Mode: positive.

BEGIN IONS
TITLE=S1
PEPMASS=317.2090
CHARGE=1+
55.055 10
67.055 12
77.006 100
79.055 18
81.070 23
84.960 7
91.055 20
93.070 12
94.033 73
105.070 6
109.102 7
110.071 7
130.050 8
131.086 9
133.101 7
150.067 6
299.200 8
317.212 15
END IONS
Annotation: Ion formula probably C20H29O3+. This scan alone may not settle the call. Much of the strong signal is not assigned to this ion. tR 280 s.

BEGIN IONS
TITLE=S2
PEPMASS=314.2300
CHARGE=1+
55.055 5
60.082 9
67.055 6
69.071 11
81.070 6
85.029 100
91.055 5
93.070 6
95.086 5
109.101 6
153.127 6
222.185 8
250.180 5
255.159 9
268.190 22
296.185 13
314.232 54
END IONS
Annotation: Ion formula probably C17H32NO4+. tR 272 s.
Peak formulas, by exact mass: 314.232 C17H32NO4+ precursor; 268.190 C15H26NO3+; 255.159 C14H23O4+; 250.180 C15H24NO2+; 222.185 C14H24NO+; 153.127 C10H17O+; 109.101 C8H13+; 95.086 C7H11+; 93.070 C7H9+; 91.055 C7H7+; 85.029 C4H5O2+; 81.070 C6H9+; 69.071 C5H9+; 67.055 C5H7+; 60.082 C3H10N+; 55.055 C4H7+

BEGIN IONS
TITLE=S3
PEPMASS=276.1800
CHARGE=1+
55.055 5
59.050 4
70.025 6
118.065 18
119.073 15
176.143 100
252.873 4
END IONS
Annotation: Ion formula probably C13H26NO5+. This scan alone may not settle the call. tR 278 s.
Peak formulas, by exact mass: 176.143 C12H18N+; 118.065 C8H8N+; 59.050 C3H7O+; 55.055 C4H7+

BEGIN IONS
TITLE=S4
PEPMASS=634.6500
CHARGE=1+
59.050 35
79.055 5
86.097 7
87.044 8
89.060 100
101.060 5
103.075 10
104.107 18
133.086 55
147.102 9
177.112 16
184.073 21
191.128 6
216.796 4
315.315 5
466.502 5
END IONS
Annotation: By mass alone: 104.107 C5H14NO+, 89.060 C4H9O2+, 87.044 C4H7O2+, 86.097 C5H12N+, 59.050 C3H7O+. Possible markers: 104.107 (choline), 89.060 (polyethylene glycol unit). tR 273 s.

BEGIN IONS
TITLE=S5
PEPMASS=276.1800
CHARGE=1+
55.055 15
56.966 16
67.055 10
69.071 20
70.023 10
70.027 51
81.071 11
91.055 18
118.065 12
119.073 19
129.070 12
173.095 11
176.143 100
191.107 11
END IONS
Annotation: Ion formula probably C13H26NO5+. This scan alone may not settle the call. tR 279 s.
Peak formulas, by exact mass: 191.107 C12H15O2+; 176.143 C12H18N+; 173.095 C12H13O+; 129.070 C10H9+; 118.065 C8H8N+; 91.055 C7H7+; 81.071 C6H9+; 69.071 C5H9+; 67.055 C5H7+; 55.055 C4H7+

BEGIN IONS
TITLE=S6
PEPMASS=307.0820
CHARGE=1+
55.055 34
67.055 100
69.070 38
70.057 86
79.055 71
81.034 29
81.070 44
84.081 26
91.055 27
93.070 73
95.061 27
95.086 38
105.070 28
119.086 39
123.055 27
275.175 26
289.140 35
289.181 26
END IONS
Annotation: By mass alone: 119.086 C9H11+, 95.086 C7H11+, 95.061 C5H7N2+, 93.070 C7H9+, 91.055 C7H7+, 84.081 C5H10N+, 81.070 C6H9+, 79.055 C6H7+, 69.070 C5H9+, 67.055 C5H7+, 55.055 C4H7+. Possible markers: 91.055 (benzyl or tropylium), 84.081 (lysine or pipecolate immonium). tR 275 s.

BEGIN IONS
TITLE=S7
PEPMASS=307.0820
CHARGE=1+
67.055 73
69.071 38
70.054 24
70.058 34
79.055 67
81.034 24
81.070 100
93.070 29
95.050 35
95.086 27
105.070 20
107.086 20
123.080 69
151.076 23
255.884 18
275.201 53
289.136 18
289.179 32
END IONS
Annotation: Ion formula probably C16H11N4O3+. This spectrum alone may not be enough to confirm it. tR 277 s.

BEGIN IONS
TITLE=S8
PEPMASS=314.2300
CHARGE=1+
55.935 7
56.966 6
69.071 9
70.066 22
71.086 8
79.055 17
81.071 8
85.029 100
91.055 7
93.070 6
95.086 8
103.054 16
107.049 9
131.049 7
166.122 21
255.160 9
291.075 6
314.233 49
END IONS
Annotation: Ion formula probably C17H32NO4+. This scan alone may not settle the call. tR 281 s.
Peak formulas, by exact mass: 314.233 C17H32NO4+ precursor; 255.160 C14H23O4+; 166.122 C10H16NO+; 131.049 C9H7O+; 107.049 C7H7O+; 103.054 C8H7+; 95.086 C7H11+; 93.070 C7H9+; 91.055 C7H7+; 85.029 C4H5O2+; 81.071 C6H9+; 79.055 C6H7+; 71.086 C5H11+; 70.066 C4H8N+; 69.071 C5H9+

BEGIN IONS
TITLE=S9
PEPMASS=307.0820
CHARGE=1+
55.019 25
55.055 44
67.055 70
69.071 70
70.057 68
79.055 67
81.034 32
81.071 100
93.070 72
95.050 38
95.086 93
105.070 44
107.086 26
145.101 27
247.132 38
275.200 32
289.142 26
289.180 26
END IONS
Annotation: Ion formula probably C15H15O7+. This spectrum alone may not be enough to confirm it. tR 272 s.
Peak formulas, by exact mass: 145.101 C11H13+; 107.086 C8H11+; 105.070 C8H9+; 95.086 C7H11+; 95.050 C6H7O+; 93.070 C7H9+; 81.071 C6H9+; 81.034 C5H5O+; 79.055 C6H7+; 69.071 C5H9+; 67.055 C5H7+; 55.055 C4H7+; 55.019 C3H3O+

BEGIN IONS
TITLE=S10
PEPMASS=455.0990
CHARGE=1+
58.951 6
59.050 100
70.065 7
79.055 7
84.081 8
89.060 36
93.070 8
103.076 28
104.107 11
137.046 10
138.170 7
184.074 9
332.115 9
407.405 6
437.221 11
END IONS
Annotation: By mass alone: 104.107 C5H14NO+, 93.070 C7H9+, 89.060 C4H9O2+, 84.081 C5H10N+, 79.055 C6H7+, 70.065 C4H8N+, 59.050 C3H7O+. Possible markers: 89.060 (polyethylene glycol unit). tR 273 s.

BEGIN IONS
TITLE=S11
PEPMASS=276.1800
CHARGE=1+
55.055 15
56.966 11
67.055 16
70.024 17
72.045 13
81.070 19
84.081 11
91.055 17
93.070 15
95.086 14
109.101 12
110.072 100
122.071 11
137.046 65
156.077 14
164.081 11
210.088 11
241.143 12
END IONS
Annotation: Ion formula probably C13H26NO5+. This spectrum alone may not be enough to confirm it. tR 270 s.
Peak formulas, by exact mass: 241.143 C13H21O4+; 137.046 C4H9O5+; 109.101 C8H13+; 95.086 C7H11+; 93.070 C7H9+; 91.055 C7H7+; 84.081 C5H10N+; 81.070 C6H9+; 72.045 C3H6NO+; 67.055 C5H7+; 55.055 C4H7+

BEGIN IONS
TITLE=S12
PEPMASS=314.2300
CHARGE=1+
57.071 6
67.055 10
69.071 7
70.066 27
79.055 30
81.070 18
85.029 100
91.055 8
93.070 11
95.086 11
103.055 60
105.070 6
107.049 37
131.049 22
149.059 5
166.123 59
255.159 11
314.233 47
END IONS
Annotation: Ion formula probably C17H32NO4+. This scan alone may not settle the call. tR 279 s.
Peak formulas, by exact mass: 314.233 C17H32NO4+ precursor; 255.159 C14H23O4+; 166.123 C10H16NO+; 149.059 C9H9O2+; 131.049 C9H7O+; 107.049 C7H7O+; 105.070 C8H9+; 103.055 C8H7+; 95.086 C7H11+; 93.070 C7H9+; 91.055 C7H7+; 85.029 C4H5O2+; 81.070 C6H9+; 79.055 C6H7+; 70.066 C4H8N+; 69.071 C5H9+; 67.055 C5H7+; 57.071 C4H9+

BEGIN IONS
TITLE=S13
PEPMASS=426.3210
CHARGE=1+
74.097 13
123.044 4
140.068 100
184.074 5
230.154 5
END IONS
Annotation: Ion formula probably C24H44NO5+. This scan alone may not settle the call. Much of the strong signal is not assigned to this ion. tR 279 s.

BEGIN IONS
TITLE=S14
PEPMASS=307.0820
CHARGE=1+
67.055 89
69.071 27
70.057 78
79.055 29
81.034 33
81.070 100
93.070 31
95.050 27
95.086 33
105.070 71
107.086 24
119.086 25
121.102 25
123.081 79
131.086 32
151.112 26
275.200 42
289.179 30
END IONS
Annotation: Ion formula probably C15H15O7+. This spectrum alone may not be enough to confirm it. tR 276 s.
Peak formulas, by exact mass: 131.086 C10H11+; 123.081 C8H11O+; 119.086 C9H11+; 107.086 C8H11+; 105.070 C8H9+; 95.086 C7H11+; 95.050 C6H7O+; 93.070 C7H9+; 81.070 C6H9+; 81.034 C5H5O+; 79.055 C6H7+; 69.071 C5H9+; 67.055 C5H7+

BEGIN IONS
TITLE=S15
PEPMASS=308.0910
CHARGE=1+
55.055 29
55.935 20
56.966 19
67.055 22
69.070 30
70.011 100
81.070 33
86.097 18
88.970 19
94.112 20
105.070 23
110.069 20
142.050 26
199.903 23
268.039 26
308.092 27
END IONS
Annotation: By mass alone: 142.050 C6H8NO3+, 86.097 C5H12N+, 81.070 C6H9+, 69.070 C5H9+, 67.055 C5H7+, 55.055 C4H7+. Possible markers: 86.097 (leucine or isoleucine immonium). tR 279 s.

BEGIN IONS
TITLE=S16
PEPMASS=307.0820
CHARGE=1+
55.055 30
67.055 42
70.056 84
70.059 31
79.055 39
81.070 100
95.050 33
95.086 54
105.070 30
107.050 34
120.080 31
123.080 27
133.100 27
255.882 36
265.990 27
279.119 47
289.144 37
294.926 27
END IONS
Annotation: By mass alone: 105.070 C8H9+, 95.086 C7H11+, 81.070 C6H9+, 79.055 C6H7+, 67.055 C5H7+, 55.055 C4H7+. tR 271 s.

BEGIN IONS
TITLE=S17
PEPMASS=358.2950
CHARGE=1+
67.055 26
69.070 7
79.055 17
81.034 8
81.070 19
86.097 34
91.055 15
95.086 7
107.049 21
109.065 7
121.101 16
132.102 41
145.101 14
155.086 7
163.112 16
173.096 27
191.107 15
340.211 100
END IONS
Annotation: Ion formula probably C20H40NO4+. This scan alone may not settle the call. tR 280 s.
Peak formulas, by exact mass: 191.107 C12H15O2+; 173.096 C12H13O+; 163.112 C11H15O+; 155.086 C12H11+; 145.101 C11H13+; 132.102 C6H14NO2+; 121.101 C9H13+; 109.065 C7H9O+; 107.049 C7H7O+; 95.086 C7H11+; 91.055 C7H7+; 86.097 C5H12N+; 81.070 C6H9+; 81.034 C5H5O+; 79.055 C6H7+; 69.070 C5H9+; 67.055 C5H7+

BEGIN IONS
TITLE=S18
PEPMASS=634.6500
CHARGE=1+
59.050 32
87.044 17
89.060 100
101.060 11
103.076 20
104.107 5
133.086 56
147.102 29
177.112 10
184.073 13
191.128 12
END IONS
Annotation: By mass alone: 89.060 C4H9O2+, 87.044 C4H7O2+, 59.050 C3H7O+. Possible markers: 89.060 (polyethylene glycol unit). tR 271 s.

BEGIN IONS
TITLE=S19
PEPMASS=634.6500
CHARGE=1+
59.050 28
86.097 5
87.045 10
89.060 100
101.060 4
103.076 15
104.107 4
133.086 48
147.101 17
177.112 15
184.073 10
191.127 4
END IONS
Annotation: By mass alone: 89.060 C4H9O2+, 87.045 C4H7O2+, 86.097 C5H12N+, 59.050 C3H7O+. Possible markers: 89.060 (polyethylene glycol unit). tR 272 s.

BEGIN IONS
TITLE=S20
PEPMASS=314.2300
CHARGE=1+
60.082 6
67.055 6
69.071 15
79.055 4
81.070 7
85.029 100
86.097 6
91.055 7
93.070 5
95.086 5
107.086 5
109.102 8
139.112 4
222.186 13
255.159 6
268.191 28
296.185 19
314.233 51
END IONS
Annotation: Ion formula probably C17H32NO4+. tR 273 s.
Peak formulas, by exact mass: 314.233 C17H32NO4+ precursor; 268.191 C15H26NO3+; 255.159 C14H23O4+; 222.186 C14H24NO+; 139.112 C9H15O+; 109.102 C8H13+; 107.086 C8H11+; 95.086 C7H11+; 93.070 C7H9+; 91.055 C7H7+; 86.097 C5H12N+; 85.029 C4H5O2+; 81.070 C6H9+; 79.055 C6H7+; 69.071 C5H9+; 67.055 C5H7+; 60.082 C3H10N+

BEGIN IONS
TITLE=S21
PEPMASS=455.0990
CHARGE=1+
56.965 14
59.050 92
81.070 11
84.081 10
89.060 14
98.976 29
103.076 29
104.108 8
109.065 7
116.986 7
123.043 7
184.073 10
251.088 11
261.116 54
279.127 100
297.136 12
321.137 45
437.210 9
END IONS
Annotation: By mass alone: 104.108 C5H14NO+, 89.060 C4H9O2+, 84.081 C5H10N+, 81.070 C6H9+, 59.050 C3H7O+. tR 275 s.

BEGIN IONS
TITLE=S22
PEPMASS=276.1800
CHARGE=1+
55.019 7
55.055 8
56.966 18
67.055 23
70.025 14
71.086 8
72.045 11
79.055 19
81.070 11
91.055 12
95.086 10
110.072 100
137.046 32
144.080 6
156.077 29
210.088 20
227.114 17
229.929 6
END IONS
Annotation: By mass alone: 95.086 C7H11+, 91.055 C7H7+, 81.070 C6H9+, 79.055 C6H7+, 72.045 C3H6NO+, 71.086 C5H11+, 67.055 C5H7+, 55.055 C4H7+, 55.019 C3H3O+. tR 271 s.

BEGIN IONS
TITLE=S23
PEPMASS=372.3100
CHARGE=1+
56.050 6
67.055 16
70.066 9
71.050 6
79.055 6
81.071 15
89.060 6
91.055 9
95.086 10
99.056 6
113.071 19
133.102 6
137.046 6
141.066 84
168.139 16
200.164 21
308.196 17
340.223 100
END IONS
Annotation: Ion formula probably C21H42NO4+. This scan alone may not settle the call. tR 274 s.

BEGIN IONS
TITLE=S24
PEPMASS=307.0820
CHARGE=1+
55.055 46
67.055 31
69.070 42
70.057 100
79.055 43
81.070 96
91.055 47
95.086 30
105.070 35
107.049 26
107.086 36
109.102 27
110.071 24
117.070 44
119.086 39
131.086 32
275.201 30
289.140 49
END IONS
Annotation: By mass alone: 131.086 C10H11+, 119.086 C9H11+, 117.070 C9H9+, 109.102 C8H13+, 107.086 C8H11+, 105.070 C8H9+, 95.086 C7H11+, 91.055 C7H7+, 81.070 C6H9+, 79.055 C6H7+, 69.070 C5H9+, 67.055 C5H7+, 55.055 C4H7+. Possible markers: 91.055 (benzyl or tropylium). tR 273 s.

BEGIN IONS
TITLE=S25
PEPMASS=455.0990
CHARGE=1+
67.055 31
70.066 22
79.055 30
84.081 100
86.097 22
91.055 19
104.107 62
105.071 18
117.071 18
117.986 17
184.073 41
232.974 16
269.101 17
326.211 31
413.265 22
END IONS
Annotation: By mass alone: 117.071 C9H9+, 105.071 C8H9+, 104.107 C5H14NO+, 91.055 C7H7+, 86.097 C5H12N+, 84.081 C5H10N+, 79.055 C6H7+, 70.066 C4H8N+, 67.055 C5H7+. Possible markers: 104.107 (choline), 91.055 (benzyl or tropylium), 84.081 (lysine or pipecolate immonium). tR 269 s.

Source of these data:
Sample origin: Papio
MS platform: Q Exactive
Preparation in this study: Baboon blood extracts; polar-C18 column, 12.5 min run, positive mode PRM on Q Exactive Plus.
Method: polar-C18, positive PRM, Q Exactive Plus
Material: blood
Dataset: Massive UTEP BB Pos PRM 04192019
Accession: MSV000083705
